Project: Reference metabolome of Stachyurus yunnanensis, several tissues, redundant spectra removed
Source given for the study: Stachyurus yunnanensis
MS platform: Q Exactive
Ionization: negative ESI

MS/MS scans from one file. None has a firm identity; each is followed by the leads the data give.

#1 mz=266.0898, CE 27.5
107.0365 6 C4H3N4-
134.0474 100 C5H4N5- deprotonated adenine
266.0896 9 precursor
[M-H]- of C10H13N5O4, probably Adenosine, Nc1ncnc2c1ncn2C1OC(CO)C(O)C1O.
Structure candidates for C10H13N5O4 [M-H]-, most likely first: 0.78 Adenosine, Nc1ncnc2c1ncn2C1OC(CO)C(O)C1O; 0.22 not listed

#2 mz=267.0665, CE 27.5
59.0137 4 C2H3O2-
92.9283 5
121.0296 5 C7H5O2-
197.0611 100 C13H9O2-
209.0452 4
223.0760 4 C15H11O2-
267.0665 29 precursor
Ion C16H11O4-, likely [M-H]- of C16H12O4; structure open. Likely class: Benzene and substituted derivatives.

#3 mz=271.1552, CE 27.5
58.0060 10
59.0138 28 C2H3O2-
97.0660 16 C6H9O-
111.0817 54 C7H11O-
113.0608 13 C6H9O2-
135.0818 16 C9H11O-
139.0765 19 C8H11O2-
141.0560 12 C7H9O3-
155.0715 31 C8H11O3-
271.1552 100 precursor
A weak lead: FA 14:2;O3, C14H24O5, [M-H]-.

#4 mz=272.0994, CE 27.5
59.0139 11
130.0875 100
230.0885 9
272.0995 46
Fragments with one fitting formula: 59.0139 C2H3O2-. Ranked ion formulas (unconfirmed): C8H18NO9- (85% of fragment height). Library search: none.

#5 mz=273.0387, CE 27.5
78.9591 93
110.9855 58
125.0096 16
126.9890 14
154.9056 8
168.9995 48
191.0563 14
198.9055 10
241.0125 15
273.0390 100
Losses from the precursor: CH4O to 241.0125, C6H10O5 to 110.9855. Ranked ion formulas (unconfirmed): C7H14O9P- (80% of fragment height). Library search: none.

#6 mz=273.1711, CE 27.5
59.0139 19 C2H3O2-
71.0139 12 C3H3O2-
71.0503 6 C4H7O-
99.0817 10 C6H11O-
111.0818 17 C7H11O-
129.0924 7 C7H13O2-
155.0717 25 C8H11O3-
237.1500 6 C14H21O3-
255.1607 7 C14H23O4-
273.1711 100 precursor
A weak lead: FA 14:1;O3, C14H26O5, [M-H]-.

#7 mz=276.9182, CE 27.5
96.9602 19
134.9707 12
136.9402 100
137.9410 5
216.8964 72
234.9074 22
Reads as inorganic or metal-containing ion.

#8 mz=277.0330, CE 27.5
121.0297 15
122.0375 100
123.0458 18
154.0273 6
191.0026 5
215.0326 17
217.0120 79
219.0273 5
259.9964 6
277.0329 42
Losses from the precursor: C2H4O2 to 217.0120. Fragments with one fitting formula: 123.0458 C7H7O2-. No formula scored well. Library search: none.

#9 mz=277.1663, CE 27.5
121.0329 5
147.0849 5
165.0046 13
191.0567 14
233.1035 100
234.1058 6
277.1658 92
Ranked ion formulas (unconfirmed): C13H25O6- (43% of fragment height). Top candidate: [M-H]- of C13H26O6. If C13H25O6-: peaks explained: 233.1035 C10H17O6-, 191.0567 C7H11O6-. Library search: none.

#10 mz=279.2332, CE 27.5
59.0138 1 C2H3O2-
163.0040 1
261.2230 1 C18H29O-
279.2332 100 precursor
Ion C18H31O2-, likely [M-H]- of C18H32O2; structure open.

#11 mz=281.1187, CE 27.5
119.0502 3 C8H7O-
133.0661 7 C9H9O-
163.0401 6 C9H7O3-
164.0480 70 C9H8O3-•
165.0543 3
281.1184 100 precursor
[M-H]- of C18H18O3; a weak lead is Obovatol, C=CCc1ccc(Oc2cc(CC=C)cc(O)c2O)cc1 or something close to it.
Structure candidates for C18H18O3 [M-H]-, most likely first: 0.49 Obovatol, C=CCc1ccc(Oc2cc(CC=C)cc(O)c2O)cc1; 0.51 not listed

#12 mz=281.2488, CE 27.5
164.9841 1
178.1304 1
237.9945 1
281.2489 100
Ion formula C18H33O2-; adduct and structure open.

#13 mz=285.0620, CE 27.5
108.0219 100 C6H4O2-•
109.0298 34 C6H5O2-
152.0117 60 C7H4O4-•
153.0196 44 C7H5O4-
285.0620 62 precursor
[M-H]- of C12H14O8; a weak lead is O=C(O)c1cc(OC2OCC(O)C(O)C2O)ccc1O or something close to it.
Structure candidates for C12H14O8 [M-H]-, most likely first: 0.41 O=C(O)c1cc(OC2OCC(O)C(O)C2O)ccc1O; 0.04 2,3-dihydroxybenzoic acid, O=C(O)c1cccc(OC2OCC(O)C(O)C2O)c1O; 0.55 not listed

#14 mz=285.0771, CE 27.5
121.0297 100 C7H5O2-
Ion C16H13O5-, likely [M-H]- of C16H14O5; structure open.
Structure candidates for C16H14O5 [M-H]-, most likely first: 0.13 Kushenin, COc1cc2c(cc1O)OC1c3ccc(O)cc3OCC21; 0.87 not listed

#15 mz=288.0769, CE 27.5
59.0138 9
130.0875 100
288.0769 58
Ranked ion formulas (unconfirmed): C8H20NO6P2- (71% of fragment height). Top candidate: [M-H]- of C8H21NO6P2. If C8H20NO6P2-: assigned ions: 130.0875 C6H12NO2-, 59.0138 C2H3O2-. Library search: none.

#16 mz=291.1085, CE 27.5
59.0138 34 C2H3O2-
71.0139 28 C3H3O2-
85.0295 10 C4H5O2-
89.0245 15 C3H5O3-
101.0245 19 C4H5O3-
113.0245 11 C5H5O3-
191.0351 15 C10H7O4-
219.0302 7
247.0249 100
291.1087 11 precursor
Ion C12H19O8-, likely [M-H]- of C12H20O8; structure open.

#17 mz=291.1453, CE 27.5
59.0138 100 C2H3O2-
146.0375 10
175.0767 22 C11H11O2-
191.0352 8
200.0479 7
229.0873 16
247.0250 56
247.0973 7
249.1341 8 C11H21O6-
273.0771 8
Tentative composition C13H23O7-.

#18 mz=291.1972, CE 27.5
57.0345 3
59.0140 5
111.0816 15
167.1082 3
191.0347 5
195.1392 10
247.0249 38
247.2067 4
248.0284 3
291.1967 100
Ion formula C18H27O3-; adduct and structure open.

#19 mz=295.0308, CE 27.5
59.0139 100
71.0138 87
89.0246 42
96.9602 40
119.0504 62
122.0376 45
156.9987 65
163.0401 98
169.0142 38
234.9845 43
Fragments with one fitting formula: 89.0246 C3H5O3-, 71.0138 C3H3O2-, 59.0139 C2H3O2-. Commonly read as 89.0246 (lactate), though other structures fit. No formula scored well. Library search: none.

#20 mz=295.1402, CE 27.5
59.0139 100 C2H3O2-
71.0138 7 C3H3O2-
125.0245 10 C6H5O3-
133.0146 7 C4H5O5-
149.0240 5 C8H5O3-
169.0145 11
193.0141 9
223.0250 6
259.9961 6
Tentative composition C12H23O8-.

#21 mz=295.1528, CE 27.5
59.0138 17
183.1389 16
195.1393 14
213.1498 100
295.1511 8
Fragments with one fitting formula: 59.0138 C2H3O2-. Ranked ion formulas (unconfirmed): C14H22F3O3- (89% of fragment height). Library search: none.

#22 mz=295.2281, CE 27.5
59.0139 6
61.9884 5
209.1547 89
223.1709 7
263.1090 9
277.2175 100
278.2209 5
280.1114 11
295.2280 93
Losses from the precursor: H2O to 277.2175. Ranked ion formulas (unconfirmed): C18H31O3- (48% of fragment height). If C18H31O3-: main product ions: 277.2175 C18H29O2-, 223.1709 C14H23O2-, 209.1547 C13H21O2-, 59.0139 C2H3O2-. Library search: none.

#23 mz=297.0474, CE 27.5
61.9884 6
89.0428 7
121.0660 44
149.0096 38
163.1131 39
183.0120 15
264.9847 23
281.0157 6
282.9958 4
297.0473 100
No formula scored well. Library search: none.

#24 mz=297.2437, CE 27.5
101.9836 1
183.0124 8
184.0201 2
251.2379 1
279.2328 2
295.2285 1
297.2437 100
Ion formula C18H33O3-; adduct and structure open.

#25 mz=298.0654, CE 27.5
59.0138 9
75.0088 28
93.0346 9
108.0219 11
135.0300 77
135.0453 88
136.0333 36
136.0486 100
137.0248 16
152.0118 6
Fragments with one fitting formula: 93.0346 C6H5O-, 75.0088 C2H3O3-, 59.0138 C2H3O2-. No formula scored well. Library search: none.

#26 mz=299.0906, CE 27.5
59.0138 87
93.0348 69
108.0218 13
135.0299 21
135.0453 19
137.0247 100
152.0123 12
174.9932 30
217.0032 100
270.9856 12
Fragments with one fitting formula: 93.0348 C6H5O-, 59.0138 C2H3O2-. Commonly read as 93.0348 (phenolate), though other structures fit. No formula scored well. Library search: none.

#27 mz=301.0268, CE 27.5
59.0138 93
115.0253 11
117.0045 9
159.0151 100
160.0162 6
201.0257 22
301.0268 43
Fragments with one fitting formula: 59.0138 C2H3O2-. Ranked ion formulas (unconfirmed): C7H14N2O7PS- (65% of fragment height). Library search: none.

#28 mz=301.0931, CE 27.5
71.0139 5 C3H3O2-
95.0139 5 C5H3O2-
123.0090 100
124.0180 5
138.0324 58 C7H6O3-•
139.0405 12 C7H7O3-
181.0508 6 C9H9O4-
[M-H]- of C13H18O8; a weak lead is Tachioside, COc1cc(OC2OC(CO)C(O)C(O)C2O)ccc1O or something close to it.
Structure candidates for C13H18O8 [M-H]-, most likely first: 0.18 Tachioside, COc1cc(OC2OC(CO)C(O)C(O)C2O)ccc1O; 0.05 Methoxybenzenediol + O-Hex, COc1cc(O)ccc1OC1OC(CO)C(O)C(O)C1O; 0.77 not listed

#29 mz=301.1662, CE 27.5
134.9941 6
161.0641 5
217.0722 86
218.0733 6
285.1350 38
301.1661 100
Ranked ion formulas (unconfirmed): C15H25O6- (61% of fragment height); C16H29OS2- (74% of fragment height). Top candidate: [M-H]- of C15H26O6. If C15H25O6-: peaks explained: 285.1350 C14H21O6-, 217.0722 C9H13O6-, 134.9941 C3H3O6-. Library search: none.

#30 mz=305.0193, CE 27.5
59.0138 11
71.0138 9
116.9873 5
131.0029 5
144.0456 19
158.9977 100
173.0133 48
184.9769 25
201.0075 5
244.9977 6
Fragments with one fitting formula: 71.0138 C3H3O2-, 59.0138 C2H3O2-. Ranked ion formulas (unconfirmed): C8H9N4O7S- (88% of fragment height). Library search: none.
